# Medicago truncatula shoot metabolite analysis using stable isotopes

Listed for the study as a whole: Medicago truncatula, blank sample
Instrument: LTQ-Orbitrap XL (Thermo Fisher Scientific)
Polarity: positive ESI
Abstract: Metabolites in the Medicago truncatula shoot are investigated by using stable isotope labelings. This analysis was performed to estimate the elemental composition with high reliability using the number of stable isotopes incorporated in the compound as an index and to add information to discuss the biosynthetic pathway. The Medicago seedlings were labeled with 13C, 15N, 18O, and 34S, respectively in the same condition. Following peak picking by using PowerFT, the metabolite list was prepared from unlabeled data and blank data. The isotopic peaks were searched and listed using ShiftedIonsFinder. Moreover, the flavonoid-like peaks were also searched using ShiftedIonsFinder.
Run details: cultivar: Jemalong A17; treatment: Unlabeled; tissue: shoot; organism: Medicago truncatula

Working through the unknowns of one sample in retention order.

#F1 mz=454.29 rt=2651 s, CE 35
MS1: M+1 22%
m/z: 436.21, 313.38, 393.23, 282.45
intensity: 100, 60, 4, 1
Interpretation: Ion formula probably C21H45NO7P+. The call may need more than this one scan.

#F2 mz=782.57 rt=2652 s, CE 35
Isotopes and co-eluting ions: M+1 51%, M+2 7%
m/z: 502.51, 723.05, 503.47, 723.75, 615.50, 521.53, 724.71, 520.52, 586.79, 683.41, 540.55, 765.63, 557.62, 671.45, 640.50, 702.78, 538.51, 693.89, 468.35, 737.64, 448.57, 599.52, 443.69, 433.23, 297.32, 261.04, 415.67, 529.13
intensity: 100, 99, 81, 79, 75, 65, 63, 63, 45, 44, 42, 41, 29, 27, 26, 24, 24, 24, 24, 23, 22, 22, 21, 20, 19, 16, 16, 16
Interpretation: Ion formula probably C44H81NO8P+. The call may need more than this one scan.

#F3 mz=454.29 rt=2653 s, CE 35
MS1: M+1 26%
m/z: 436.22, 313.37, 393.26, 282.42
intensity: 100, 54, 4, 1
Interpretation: Ion formula probably C21H45NO7P+. The call may need more than this one scan.

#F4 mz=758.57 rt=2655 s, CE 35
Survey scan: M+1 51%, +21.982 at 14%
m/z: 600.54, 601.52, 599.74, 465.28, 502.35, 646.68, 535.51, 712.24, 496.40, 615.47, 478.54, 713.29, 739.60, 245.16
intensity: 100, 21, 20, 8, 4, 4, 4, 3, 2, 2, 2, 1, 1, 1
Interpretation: Ion formula probably C42H81NO8P+. The call may need more than this one scan. Confidence 0.76.

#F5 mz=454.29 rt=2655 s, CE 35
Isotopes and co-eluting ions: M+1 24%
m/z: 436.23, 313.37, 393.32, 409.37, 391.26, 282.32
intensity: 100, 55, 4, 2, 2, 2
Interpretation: Ion formula probably C21H45NO7P+. The call may need more than this one scan.

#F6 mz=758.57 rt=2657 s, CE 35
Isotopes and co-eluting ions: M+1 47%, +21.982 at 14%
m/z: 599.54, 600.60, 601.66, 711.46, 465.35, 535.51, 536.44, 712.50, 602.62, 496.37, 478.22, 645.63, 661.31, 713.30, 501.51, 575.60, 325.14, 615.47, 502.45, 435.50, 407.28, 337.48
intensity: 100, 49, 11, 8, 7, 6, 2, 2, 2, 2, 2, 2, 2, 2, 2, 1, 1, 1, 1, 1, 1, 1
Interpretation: Ion formula probably C42H81NO8P+. The call may need more than this one scan. Confidence 0.74.

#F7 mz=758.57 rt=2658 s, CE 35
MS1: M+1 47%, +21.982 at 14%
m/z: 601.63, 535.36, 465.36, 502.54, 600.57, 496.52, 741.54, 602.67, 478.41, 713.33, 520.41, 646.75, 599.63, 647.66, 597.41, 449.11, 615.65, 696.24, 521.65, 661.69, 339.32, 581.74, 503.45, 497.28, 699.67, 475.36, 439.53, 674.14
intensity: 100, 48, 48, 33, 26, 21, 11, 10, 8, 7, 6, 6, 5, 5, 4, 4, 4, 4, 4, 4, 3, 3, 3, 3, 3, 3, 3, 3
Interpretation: Ion formula probably C42H81NO8P+. The call may need more than this one scan.

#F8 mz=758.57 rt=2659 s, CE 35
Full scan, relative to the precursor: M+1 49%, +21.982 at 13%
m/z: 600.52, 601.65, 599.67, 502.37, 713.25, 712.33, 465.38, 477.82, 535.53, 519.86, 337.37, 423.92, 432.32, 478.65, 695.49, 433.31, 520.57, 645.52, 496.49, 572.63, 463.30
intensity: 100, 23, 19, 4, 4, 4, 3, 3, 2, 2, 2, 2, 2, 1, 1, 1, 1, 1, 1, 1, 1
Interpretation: Ion formula probably C42H81NO8P+. The call may need more than this one scan.

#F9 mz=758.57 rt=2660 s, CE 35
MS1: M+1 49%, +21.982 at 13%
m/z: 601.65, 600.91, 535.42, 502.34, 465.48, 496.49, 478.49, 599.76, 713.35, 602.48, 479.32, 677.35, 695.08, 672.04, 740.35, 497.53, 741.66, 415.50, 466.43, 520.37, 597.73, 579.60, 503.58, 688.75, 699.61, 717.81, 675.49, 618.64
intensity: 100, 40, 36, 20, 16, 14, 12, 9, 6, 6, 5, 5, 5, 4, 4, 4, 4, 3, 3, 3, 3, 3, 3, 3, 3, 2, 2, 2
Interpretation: Ion formula probably C42H81NO8P+. The call may need more than this one scan.

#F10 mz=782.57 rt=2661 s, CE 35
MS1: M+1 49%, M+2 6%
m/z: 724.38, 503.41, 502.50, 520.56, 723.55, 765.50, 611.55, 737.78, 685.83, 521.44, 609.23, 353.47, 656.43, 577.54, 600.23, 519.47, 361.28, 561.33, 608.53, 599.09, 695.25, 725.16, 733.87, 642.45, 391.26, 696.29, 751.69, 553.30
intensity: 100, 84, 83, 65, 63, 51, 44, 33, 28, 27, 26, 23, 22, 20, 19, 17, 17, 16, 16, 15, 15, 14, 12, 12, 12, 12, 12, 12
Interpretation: Ion formula probably C44H81NO8P+. The call may need more than this one scan.

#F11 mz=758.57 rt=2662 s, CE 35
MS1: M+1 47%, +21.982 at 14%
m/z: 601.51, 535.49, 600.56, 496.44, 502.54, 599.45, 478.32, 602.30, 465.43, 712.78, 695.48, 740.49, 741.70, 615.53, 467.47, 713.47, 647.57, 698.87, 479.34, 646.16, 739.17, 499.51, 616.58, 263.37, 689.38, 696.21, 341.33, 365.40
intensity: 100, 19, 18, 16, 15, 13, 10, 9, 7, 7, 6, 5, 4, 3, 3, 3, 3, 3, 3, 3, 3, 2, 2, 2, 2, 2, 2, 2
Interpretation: Ion formula probably C42H81NO8P+. The call may need more than this one scan. Confidence 0.66.

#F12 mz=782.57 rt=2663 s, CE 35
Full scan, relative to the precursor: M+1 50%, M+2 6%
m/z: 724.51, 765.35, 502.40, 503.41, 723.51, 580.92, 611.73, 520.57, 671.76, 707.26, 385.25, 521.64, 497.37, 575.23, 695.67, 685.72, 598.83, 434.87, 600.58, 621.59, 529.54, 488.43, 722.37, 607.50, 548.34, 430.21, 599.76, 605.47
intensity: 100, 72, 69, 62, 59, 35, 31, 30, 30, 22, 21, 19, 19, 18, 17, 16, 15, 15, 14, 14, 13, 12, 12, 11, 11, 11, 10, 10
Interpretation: Ion formula probably C44H81NO8P+. The call may need more than this one scan.

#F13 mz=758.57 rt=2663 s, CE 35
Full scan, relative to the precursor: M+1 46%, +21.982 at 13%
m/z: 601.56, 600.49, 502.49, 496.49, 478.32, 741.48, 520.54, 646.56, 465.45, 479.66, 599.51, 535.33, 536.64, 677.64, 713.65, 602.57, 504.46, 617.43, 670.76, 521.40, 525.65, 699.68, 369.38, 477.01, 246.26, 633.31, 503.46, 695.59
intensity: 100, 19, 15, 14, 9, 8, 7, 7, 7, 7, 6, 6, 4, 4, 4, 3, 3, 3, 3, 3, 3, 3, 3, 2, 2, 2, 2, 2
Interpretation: Ion formula probably C42H81NO8P+. The call may need more than this one scan. Confidence 0.76.

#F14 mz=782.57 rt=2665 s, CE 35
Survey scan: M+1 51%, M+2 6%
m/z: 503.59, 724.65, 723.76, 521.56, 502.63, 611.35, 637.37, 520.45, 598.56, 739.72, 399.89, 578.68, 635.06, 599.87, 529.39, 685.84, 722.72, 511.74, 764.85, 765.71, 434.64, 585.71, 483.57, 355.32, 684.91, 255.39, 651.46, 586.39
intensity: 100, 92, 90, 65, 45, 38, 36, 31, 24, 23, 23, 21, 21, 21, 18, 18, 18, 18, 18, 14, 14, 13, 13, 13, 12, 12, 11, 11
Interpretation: Ion formula probably C44H81NO8P+. The call may need more than this one scan.

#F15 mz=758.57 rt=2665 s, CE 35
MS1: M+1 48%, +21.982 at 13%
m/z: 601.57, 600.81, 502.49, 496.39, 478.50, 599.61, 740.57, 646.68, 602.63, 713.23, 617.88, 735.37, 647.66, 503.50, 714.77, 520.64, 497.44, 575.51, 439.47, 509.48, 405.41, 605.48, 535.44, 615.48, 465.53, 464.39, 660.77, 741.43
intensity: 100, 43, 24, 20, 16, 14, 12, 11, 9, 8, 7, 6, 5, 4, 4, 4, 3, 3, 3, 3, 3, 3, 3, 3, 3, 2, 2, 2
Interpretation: Ion formula probably C42H81NO8P+. The call may need more than this one scan. Confidence 0.76.

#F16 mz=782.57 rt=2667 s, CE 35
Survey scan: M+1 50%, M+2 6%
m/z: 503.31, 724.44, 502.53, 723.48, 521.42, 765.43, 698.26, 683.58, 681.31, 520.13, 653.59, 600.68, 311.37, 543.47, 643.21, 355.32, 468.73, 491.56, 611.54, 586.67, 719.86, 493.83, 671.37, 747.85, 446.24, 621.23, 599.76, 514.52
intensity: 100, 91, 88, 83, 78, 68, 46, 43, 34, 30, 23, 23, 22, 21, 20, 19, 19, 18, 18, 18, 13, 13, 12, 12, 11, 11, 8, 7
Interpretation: Ion formula probably C44H81NO8P+. The call may need more than this one scan.

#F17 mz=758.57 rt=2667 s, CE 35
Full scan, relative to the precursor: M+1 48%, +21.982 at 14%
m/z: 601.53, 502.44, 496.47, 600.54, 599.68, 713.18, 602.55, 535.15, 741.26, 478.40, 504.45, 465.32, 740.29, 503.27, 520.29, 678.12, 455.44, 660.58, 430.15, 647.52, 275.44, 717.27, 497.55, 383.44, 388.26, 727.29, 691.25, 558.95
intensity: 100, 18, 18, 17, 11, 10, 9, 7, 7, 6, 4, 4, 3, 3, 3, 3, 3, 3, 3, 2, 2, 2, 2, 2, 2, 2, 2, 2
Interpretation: Ion formula probably C42H81NO8P+. The call may need more than this one scan. Confidence 0.76.

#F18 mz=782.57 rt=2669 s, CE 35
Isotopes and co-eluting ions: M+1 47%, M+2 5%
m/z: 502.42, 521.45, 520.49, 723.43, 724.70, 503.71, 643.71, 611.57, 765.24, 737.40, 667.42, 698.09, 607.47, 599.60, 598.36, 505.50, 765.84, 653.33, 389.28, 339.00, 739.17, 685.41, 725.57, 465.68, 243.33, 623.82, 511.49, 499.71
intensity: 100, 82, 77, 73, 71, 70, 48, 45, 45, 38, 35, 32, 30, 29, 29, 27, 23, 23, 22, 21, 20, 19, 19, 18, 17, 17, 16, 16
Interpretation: Ion formula probably C44H81NO8P+. The call may need more than this one scan.

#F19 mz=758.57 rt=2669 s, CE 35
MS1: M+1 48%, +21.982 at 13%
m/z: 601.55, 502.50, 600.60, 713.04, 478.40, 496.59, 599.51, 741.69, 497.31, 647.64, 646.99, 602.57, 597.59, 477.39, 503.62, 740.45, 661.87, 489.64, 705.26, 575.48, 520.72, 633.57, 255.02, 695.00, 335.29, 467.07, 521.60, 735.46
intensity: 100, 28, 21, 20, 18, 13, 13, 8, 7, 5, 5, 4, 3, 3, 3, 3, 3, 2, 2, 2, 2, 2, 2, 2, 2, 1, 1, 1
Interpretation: Ion formula probably C42H81NO8P+. The call may need more than this one scan. Confidence 0.76.
